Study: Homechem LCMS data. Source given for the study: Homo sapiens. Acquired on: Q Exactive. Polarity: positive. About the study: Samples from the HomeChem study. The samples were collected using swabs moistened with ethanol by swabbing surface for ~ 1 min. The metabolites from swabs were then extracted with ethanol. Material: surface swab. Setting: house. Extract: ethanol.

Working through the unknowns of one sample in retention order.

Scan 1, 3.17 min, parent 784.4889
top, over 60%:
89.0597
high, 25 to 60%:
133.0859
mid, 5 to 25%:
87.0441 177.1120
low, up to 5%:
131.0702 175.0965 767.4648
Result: Likely HO-PEG17-OH, OCCOCCOCCOCCOCCOCCOCCOCCOCCOCCOCCOCCOCCOCCOCCOCCOCCO (C34H70O18, [M+NH4]+). Class: Organooxygen compounds.
Possible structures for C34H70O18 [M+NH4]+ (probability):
HO-PEG17-OH, OCCOCCOCCOCCOCCOCCOCCOCCOCCOCCOCCOCCOCCOCCOCCOCCOCCO (0.87)
other (0.13)
Peak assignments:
87.0441: C4H7O2+
89.0597: C4H9O2+ (piece *CCOCCO)
133.0859: C6H13O3+ (piece *CCOCCOCCO)
177.1120: C8H17O4+ (piece *CCOCCOCCOCCO)

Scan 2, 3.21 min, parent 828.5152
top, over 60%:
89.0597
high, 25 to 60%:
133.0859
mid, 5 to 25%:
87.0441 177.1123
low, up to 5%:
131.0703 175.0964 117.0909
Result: Likely OCCOCCOCCOCCOCCOCCOCCOCCOCCOCCOCCOCCOCCOCCOCCOCCOCCOCCO (C36H74O19, [M+NH4]+).
Possible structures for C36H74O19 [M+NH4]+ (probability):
OCCOCCOCCOCCOCCOCCOCCOCCOCCOCCOCCOCCOCCOCCOCCOCCOCCOCCO (0.70)
other (0.30)
Peak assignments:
87.0441: C4H7O2+
89.0597: C4H9O2+ (piece *CCOCCO)
131.0703: C6H11O3+
133.0859: C6H13O3+ (piece *CCOCCOCCO)
177.1123: C8H17O4+ (piece *CCOCCOCCOCCO)

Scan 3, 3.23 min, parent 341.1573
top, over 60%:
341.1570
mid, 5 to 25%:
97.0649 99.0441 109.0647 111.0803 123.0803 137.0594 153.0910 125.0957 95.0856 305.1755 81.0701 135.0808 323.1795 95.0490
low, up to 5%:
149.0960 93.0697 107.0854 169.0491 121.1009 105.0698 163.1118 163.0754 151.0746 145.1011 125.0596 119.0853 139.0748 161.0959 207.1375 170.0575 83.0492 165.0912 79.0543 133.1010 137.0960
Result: C15H26NaO7+; most likely C15H26O7 as [M+Na]+. No structure assigned. This ion alone may not settle the call.
Peak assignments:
79.0543: C6H7+
81.0701: C6H9+
83.0492: C5H7O+
93.0697: C7H9+
95.0490: C6H7O+
95.0856: C7H11+
97.0649: C6H9O+
99.0441: C5H7O2+
105.0698: C8H9+
107.0854: C8H11+
109.0647: C7H9O+
111.0803: C7H11O+
119.0853: C9H11+
121.1009: C9H13+
123.0803: C8H11O+
125.0596: C7H9O2+
125.0957: C8H13O+
133.1010: C10H13+
135.0808: C9H11O+
137.0594: C8H9O2+
137.0960: C9H13O+
139.0748: C8H11O2+
145.1011: C11H13+
149.0960: C10H13O+
151.0746: C9H11O2+
153.0910: C9H13O2+
161.0959: C11H13O+
163.0754: C10H11O2+
163.1118: C11H15O+
165.0912: C10H13O2+
169.0491: C8H9O4+
170.0575: C8H10O4+•
207.1375: C13H19O2+
341.1570: C15H26NaO7+ precursor

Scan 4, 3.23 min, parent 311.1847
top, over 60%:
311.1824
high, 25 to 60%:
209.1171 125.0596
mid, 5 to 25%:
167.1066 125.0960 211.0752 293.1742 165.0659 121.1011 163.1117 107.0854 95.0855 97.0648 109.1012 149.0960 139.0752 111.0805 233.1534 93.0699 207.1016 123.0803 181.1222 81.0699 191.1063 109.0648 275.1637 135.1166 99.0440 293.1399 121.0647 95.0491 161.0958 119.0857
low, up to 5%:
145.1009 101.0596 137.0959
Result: Mass differences fit H2O to 293.1742, 2 H2O to 275.1637. Formula candidates: C17H27O5+ (score 0.89, explains 89%). If C17H27O5+: peaks explained: 293.1742 C17H25O4+, 275.1637 C17H23O3+, 233.1534 C15H21O2+, 209.1171 C12H17O3+, 207.1016 C12H15O3+, 191.1063 C12H15O2+, 181.1222 C11H17O2+, 167.1066 C10H15O2+, 163.1117 C11H15O+, 161.0958 C11H13O+, 149.0960 C10H13O+, 145.1009 C11H13+, 139.0752 C8H11O2+, 137.0959 C9H13O+, 135.1166 C10H15+, 125.0960 C8H13O+, 125.0596 C7H9O2+, 123.0803 C8H11O+, 121.1011 C9H13+, 121.0647 C8H9O+, 119.0857 C9H11+, 111.0805 C7H11O+, 109.1012 C8H13+, 109.0648 C7H9O+, 107.0854 C8H11+, 101.0596 C5H9O2+, 99.0440 C5H7O2+, 97.0648 C6H9O+, 95.0855 C7H11+, 95.0491 C6H7O+, 93.0699 C7H9+, 81.0699 C6H9+. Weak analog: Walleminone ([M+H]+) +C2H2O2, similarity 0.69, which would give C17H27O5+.

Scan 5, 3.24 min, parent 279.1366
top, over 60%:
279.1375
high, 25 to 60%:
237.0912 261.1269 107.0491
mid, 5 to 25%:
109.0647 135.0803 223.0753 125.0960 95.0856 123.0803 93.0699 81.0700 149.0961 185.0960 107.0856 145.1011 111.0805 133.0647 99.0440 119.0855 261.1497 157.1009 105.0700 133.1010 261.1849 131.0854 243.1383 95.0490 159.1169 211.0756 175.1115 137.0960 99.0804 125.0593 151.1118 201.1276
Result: Ion formula probably C19H19O2+. This scan alone may not settle the call.
Possible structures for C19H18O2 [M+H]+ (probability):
Oc1ccc2cc1Oc1ccc(cc1)CCC=CC=CC2 (0.14)
other (0.86)
Peak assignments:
81.0700: C6H9+
93.0699: C7H9+
95.0490: C6H7O+
95.0856: C7H11+
99.0440: C5H7O2+
99.0804: C6H11O+
105.0700: C8H9+
107.0491: C7H7O+
107.0856: C8H11+
109.0647: C7H9O+
111.0805: C7H11O+
119.0855: C9H11+
123.0803: C8H11O+
125.0593: C7H9O2+
125.0960: C8H13O+
131.0854: C10H11+
133.0647: C9H9O+
133.1010: C10H13+
135.0803: C9H11O+
137.0960: C9H13O+
145.1011: C11H13+
149.0961: C10H13O+
157.1009: C12H13+
159.1169: C12H15+
175.1115: C12H15O+
185.0960: C13H13O+
211.0756: C14H11O2+
223.0753: C15H11O2+
237.0912: C16H13O2+
261.1269: C19H17O+
279.1375: C19H19O2+ precursor

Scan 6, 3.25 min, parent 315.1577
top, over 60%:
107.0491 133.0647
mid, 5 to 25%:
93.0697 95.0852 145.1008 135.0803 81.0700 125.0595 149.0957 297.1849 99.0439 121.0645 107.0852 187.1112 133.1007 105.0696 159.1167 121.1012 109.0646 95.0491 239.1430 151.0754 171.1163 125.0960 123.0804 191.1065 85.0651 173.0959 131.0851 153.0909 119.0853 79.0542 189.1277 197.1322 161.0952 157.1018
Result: Ion formula probably C19H23O4+. This scan alone may not settle the call.
Possible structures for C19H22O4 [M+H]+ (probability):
Platyphyllonol, O=C(CCc1ccc(O)cc1)CC(O)CCc1ccc(O)cc1 (0.19)
other (0.81)
Peak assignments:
79.0542: C6H7+
81.0700: C6H9+
85.0651: C5H9O+
93.0697: C7H9+
95.0491: C6H7O+
95.0852: C7H11+
99.0439: C5H7O2+
105.0696: C8H9+
107.0491: C7H7O+
107.0852: C8H11+
109.0646: C7H9O+
119.0853: C9H11+
121.0645: C8H9O+
121.1012: C9H13+
123.0804: C8H11O+
125.0595: C7H9O2+
125.0960: C8H13O+
131.0851: C10H11+
133.0647: C9H9O+
133.1007: C10H13+
135.0803: C9H11O+
145.1008: C11H13+
149.0957: C10H13O+
151.0754: C9H11O2+
153.0909: C9H13O2+
157.1018: C12H13+
159.1167: C12H15+
161.0952: C11H13O+
171.1163: C13H15+
173.0959: C12H13O+
187.1112: C13H15O+
189.1277: C13H17O+
191.1065: C12H15O2+
197.1322: C15H17+
239.1430: C17H19O+

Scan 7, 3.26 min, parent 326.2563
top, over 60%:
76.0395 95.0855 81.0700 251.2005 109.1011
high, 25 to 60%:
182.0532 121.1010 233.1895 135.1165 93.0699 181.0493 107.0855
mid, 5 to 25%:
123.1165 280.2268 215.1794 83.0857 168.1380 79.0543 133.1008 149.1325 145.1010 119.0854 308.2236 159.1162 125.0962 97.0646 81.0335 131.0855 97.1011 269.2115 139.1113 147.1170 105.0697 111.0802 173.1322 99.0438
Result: Low-mass fragments fit 173.1322 C13H17+, 159.1162 C12H15+, 149.1325 C11H17+, 147.1170 C11H15+, 145.1010 C11H13+, 135.1165 C10H15+, 133.1008 C10H13+, 131.0855 C10H11+, 125.0962 C8H13O+, 123.1165 C9H15+, 121.1010 C9H13+, 119.0854 C9H11+, 111.0802 C7H11O+, 109.1011 C8H13+, 107.0855 C8H11+, 105.0697 C8H9+, 99.0438 C5H7O2+, 97.1011 C7H13+, 97.0646 C6H9O+, 95.0855 C7H11+, 93.0699 C7H9+, 83.0857 C6H11+, 81.0700 C6H9+, 81.0335 C5H5O+, 79.0543 C6H7+, 76.0395 C2H6NO2+.

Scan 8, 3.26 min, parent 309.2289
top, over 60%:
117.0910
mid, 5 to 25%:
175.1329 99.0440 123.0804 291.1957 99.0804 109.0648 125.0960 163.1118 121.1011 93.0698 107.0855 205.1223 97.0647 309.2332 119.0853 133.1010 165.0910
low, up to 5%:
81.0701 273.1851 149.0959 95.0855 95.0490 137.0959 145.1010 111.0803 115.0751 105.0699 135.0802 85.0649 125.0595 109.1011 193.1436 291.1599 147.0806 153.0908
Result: Low-mass fragments fit 133.1010 C10H13+, 121.1011 C9H13+, 119.0853 C9H11+, 117.0910 C6H13O2+, 109.0648 C7H9O+, 107.0855 C8H11+, 99.0804 C6H11O+, 99.0440 C5H7O2+, 97.0647 C6H9O+, 93.0698 C7H9+.

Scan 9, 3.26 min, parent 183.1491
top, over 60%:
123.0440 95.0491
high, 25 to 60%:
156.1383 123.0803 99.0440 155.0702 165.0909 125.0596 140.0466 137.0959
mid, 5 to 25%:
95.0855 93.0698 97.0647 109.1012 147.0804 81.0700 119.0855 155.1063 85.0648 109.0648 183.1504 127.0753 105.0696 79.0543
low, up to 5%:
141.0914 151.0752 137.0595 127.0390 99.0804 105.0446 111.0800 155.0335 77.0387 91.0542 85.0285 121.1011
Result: C10H19N2O+; most likely C10H18N2O as [M+H]+. No structure assigned. This scan alone may not settle the call.
Peak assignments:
79.0543: C6H7+
81.0700: C6H9+
85.0648: C5H9O+
93.0698: C7H9+
95.0491: C6H7O+
95.0855: C7H11+
97.0647: C6H9O+
105.0696: C8H9+
109.0648: C7H9O+
109.1012: C8H13+
119.0855: C9H11+
123.0803: C8H11O+
137.0959: C9H13O+
156.1383: C9H18NO+
183.1504: C10H19N2O+ precursor

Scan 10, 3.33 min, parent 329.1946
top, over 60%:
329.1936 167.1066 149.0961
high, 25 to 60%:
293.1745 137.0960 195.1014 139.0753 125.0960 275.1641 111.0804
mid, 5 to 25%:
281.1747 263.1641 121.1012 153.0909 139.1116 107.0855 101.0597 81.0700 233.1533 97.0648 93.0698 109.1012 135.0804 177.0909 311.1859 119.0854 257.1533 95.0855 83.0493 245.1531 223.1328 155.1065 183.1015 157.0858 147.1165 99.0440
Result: Mass differences fit 2 H2O to 293.1745, 3 H2O to 275.1641. Formula candidates: C17H29O6+ (score 0.84, explains 100%). If C17H29O6+: fragments: 311.1859 C17H27O5+, 293.1745 C17H25O4+, 281.1747 C16H25O4+, 275.1641 C17H23O3+, 263.1641 C16H23O3+, 257.1533 C17H21O2+, 245.1531 C16H21O2+, 233.1533 C15H21O2+, 223.1328 C13H19O3+, 195.1014 C11H15O3+, 183.1015 C10H15O3+, 177.0909 C11H13O2+, 167.1066 C10H15O2+, 157.0858 C8H13O3+, 155.1065 C9H15O2+, 153.0909 C9H13O2+, 149.0961 C10H13O+, 147.1165 C11H15+, 139.1116 C9H15O+, 139.0753 C8H11O2+, 137.0960 C9H13O+, 135.0804 C9H11O+, 125.0960 C8H13O+, 121.1012 C9H13+, 119.0854 C9H11+, 111.0804 C7H11O+, 109.1012 C8H13+, 107.0855 C8H11+, 101.0597 C5H9O2+, 99.0440 C5H7O2+, 97.0648 C6H9O+, 95.0855 C7H11+, 93.0698 C7H9+, 83.0493 C5H7O+, 81.0700 C6H9+.

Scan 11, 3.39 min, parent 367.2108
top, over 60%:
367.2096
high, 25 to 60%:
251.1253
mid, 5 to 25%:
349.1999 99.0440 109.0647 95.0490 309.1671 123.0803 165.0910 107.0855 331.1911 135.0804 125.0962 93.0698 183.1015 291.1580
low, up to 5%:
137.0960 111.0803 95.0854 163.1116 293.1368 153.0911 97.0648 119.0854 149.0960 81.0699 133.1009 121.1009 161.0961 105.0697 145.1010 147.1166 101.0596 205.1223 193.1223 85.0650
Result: Ion formula probably C18H32NaO6+.
Peak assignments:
81.0699: C6H9+
85.0650: C5H9O+
93.0698: C7H9+
95.0490: C6H7O+
95.0854: C7H11+
97.0648: C6H9O+
99.0440: C5H7O2+
101.0596: C5H9O2+
105.0697: C8H9+
107.0855: C8H11+
109.0647: C7H9O+
111.0803: C7H11O+
119.0854: C9H11+
121.1009: C9H13+
123.0803: C8H11O+
125.0962: C8H13O+
133.1009: C10H13+
135.0804: C9H11O+
137.0960: C9H13O+
145.1010: C11H13+
147.1166: C11H15+
149.0960: C10H13O+
153.0911: C9H13O2+
161.0961: C11H13O+
163.1116: C11H15O+
165.0910: C10H13O2+
183.1015: C10H15O3+
193.1223: C12H17O2+
251.1253: C12H20NaO4+
293.1368: C14H22NaO5+
309.1671: C15H26NaO5+
367.2096: C18H32NaO6+ precursor

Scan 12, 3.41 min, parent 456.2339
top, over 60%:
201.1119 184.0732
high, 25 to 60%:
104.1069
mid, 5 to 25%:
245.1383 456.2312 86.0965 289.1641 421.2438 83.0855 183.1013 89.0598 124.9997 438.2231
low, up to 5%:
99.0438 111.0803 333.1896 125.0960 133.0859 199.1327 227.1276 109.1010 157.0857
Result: Tentatively the lipid LPC 11:1;O2 (C19H38NO9P, [M+H]+). This scan alone may not settle the call.
Peak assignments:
83.0855: C6H11+
86.0965: C5H12N+
89.0598: C4H9O2+
99.0438: C5H7O2+
104.1069: C5H14NO+
124.9997: C2H6O4P+
183.1013: C10H15O3+
184.0732: C5H15NO4P+
201.1119: C10H17O4+
245.1383: C12H21O5+
289.1641: C14H25O6+
456.2312: C19H39NO9P+ precursor

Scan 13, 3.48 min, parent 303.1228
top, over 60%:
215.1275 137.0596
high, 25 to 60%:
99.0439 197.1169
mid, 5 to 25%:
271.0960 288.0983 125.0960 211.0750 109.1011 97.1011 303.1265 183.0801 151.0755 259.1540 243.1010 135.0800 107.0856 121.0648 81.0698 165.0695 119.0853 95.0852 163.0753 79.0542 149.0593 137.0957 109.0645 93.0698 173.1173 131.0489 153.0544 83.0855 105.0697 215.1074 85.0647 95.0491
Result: Composition C17H19O5+; not identified further. This scan alone may not settle the call.
Peak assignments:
79.0542: C6H7+
81.0698: C6H9+
83.0855: C6H11+
85.0647: C5H9O+
93.0698: C7H9+
95.0491: C6H7O+
95.0852: C7H11+
97.1011: C7H13+
99.0439: C5H7O2+
105.0697: C8H9+
107.0856: C8H11+
109.0645: C7H9O+
109.1011: C8H13+
119.0853: C9H11+
121.0648: C8H9O+
125.0960: C8H13O+
131.0489: C9H7O+
135.0800: C9H11O+
137.0596: C8H9O2+
137.0957: C9H13O+
149.0593: C9H9O2+
151.0755: C9H11O2+
153.0544: C8H9O3+
163.0753: C10H11O2+
165.0695: C13H9+
183.0801: C13H11O+
211.0750: C14H11O2+
215.1074: C14H15O2+
243.1010: C15H15O3+
271.0960: C16H15O4+
288.0983: C16H16O5+•

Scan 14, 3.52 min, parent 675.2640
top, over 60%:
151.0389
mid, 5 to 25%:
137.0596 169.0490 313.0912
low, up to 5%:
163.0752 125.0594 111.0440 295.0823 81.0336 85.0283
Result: Tentatively COc1cc(CC(CO)C(CO)Cc2ccc(OC3OC(COC(=O)c4ccc(O)c(OC)c4)C(O)C(O)C3O)c(OC)c2)ccc1O or a related isomer (C34H42O14, [M+H]+).
Possible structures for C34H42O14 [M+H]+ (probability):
COc1cc(CC(CO)C(CO)Cc2ccc(OC3OC(COC(=O)c4ccc(O)c(OC)c4)C(O)C(O)C3O)c(OC)c2)ccc1O (0.41)
other (0.59)
Peak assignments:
125.0594: C7H9O2+
137.0596: C8H9O2+
151.0389: C8H7O3+
163.0752: C10H11O2+
169.0490: C8H9O4+
313.0912: C14H17O8+

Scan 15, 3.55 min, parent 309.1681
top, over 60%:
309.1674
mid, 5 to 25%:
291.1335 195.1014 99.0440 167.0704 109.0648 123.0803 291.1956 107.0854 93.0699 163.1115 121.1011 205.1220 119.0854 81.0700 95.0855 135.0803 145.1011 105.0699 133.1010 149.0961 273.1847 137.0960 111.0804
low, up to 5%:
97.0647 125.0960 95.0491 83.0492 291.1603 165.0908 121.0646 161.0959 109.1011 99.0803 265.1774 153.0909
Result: Mass differences fit CO2 to 265.1774. Low-mass fragments fit 167.0704 C9H11O3+, 163.1115 C11H15O+, 149.0961 C10H13O+, 145.1011 C11H13+, 137.0960 C9H13O+, 135.0803 C9H11O+, 133.1010 C10H13+, 125.0960 C8H13O+, 123.0803 C8H11O+, 121.1011 C9H13+, 121.0646 C8H9O+, 119.0854 C9H11+, 111.0804 C7H11O+, 109.1011 C8H13+, 109.0648 C7H9O+, 107.0854 C8H11+, 105.0699 C8H9+, 99.0803 C6H11O+, 99.0440 C5H7O2+, 97.0647 C6H9O+, 95.0855 C7H11+, 95.0491 C6H7O+, 93.0699 C7H9+, 83.0492 C5H7O+, 81.0700 C6H9+.

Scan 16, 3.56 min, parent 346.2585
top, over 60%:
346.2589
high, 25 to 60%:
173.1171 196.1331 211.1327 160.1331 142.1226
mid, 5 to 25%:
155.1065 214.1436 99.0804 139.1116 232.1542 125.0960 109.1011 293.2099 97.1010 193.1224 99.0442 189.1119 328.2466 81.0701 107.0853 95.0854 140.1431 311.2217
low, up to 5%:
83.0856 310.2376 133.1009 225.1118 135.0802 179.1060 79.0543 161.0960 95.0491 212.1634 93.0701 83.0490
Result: C18H36NO5+; most likely C18H35NO5 as [M+H]+. No structure assigned.
Peak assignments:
79.0543: C6H7+
81.0701: C6H9+
83.0490: C5H7O+
83.0856: C6H11+
93.0701: C7H9+
95.0491: C6H7O+
95.0854: C7H11+
97.1010: C7H13+
99.0442: C5H7O2+
99.0804: C6H11O+
107.0853: C8H11+
109.1011: C8H13+
125.0960: C8H13O+
133.1009: C10H13+
135.0802: C9H11O+
139.1116: C9H15O+
140.1431: C9H18N+
142.1226: C8H16NO+
155.1065: C9H15O2+
160.1331: C8H18NO2+
161.0960: C11H13O+
173.1171: C9H17O3+
179.1060: C11H15O2+
189.1119: C9H17O4+
214.1436: C11H20NO3+
232.1542: C11H22NO4+
293.2099: C18H29O3+
310.2376: C18H32NO3+
311.2217: C18H31O4+
346.2589: C18H36NO5+ precursor
